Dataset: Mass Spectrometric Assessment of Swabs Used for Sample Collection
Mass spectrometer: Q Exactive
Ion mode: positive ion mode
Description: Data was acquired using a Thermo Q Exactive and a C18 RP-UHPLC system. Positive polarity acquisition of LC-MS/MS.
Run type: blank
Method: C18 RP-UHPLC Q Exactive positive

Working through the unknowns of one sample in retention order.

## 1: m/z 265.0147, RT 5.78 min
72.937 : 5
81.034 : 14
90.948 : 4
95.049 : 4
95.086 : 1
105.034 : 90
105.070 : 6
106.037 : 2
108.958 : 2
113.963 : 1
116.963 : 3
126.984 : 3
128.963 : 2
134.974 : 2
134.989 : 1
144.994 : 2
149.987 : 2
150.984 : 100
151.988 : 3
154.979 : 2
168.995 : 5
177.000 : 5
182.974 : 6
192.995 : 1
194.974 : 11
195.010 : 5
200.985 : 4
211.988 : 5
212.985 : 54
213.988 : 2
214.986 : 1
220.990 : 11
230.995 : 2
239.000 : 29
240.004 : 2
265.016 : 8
Likely iron adduct ion: FeC11H13O4+.

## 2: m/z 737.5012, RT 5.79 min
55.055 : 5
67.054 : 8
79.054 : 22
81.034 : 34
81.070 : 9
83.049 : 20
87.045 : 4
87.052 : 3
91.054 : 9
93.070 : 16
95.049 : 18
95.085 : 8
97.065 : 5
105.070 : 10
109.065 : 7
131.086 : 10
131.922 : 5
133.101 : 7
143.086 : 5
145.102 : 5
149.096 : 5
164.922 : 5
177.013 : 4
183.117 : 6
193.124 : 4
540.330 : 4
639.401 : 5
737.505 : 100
[M+Na]+ of C36H74O13, probably PPG (12), CC(O)COC(C)COC(C)COC(C)COC(C)COC(C)COC(C)COC(C)COC(C)COC(C)COC(C)COC(C)CO. Another ion of the same compound would help confirm this.
Peak assignments: 55.055: C4H7+; 67.054: C5H7+; 79.054: C6H7+; 81.034: C5H5O+; 81.070: C6H9+; 83.049: C5H7O+; 87.045: C4H7O2+; 91.054: C7H7+; 93.070: C7H9+; 95.049: C6H7O+; 95.085: C7H11+; 97.065: C6H9O+; 105.070: C8H9+; 109.065: C7H9O+; 131.086: C10H11+; 133.101: C10H13+; 143.086: C11H11+; 145.102: C11H13+; 149.096: C10H13O+; 183.117: C14H15+; 737.505: C36H74NaO13+ precursor

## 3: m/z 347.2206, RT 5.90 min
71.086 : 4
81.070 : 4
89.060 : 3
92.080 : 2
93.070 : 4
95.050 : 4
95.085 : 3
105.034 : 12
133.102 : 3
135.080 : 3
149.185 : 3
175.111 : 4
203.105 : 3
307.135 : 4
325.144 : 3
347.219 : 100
Fragments with one fitting formula: 135.080 C9H11O+, 95.085 C7H11+, 95.050 C6H7O+, 93.070 C7H9+, 89.060 C4H9O2+, 81.070 C6H9+, 71.086 C5H11+. Often a marker: 89.060 (polyethylene glycol unit); isomers are possible.
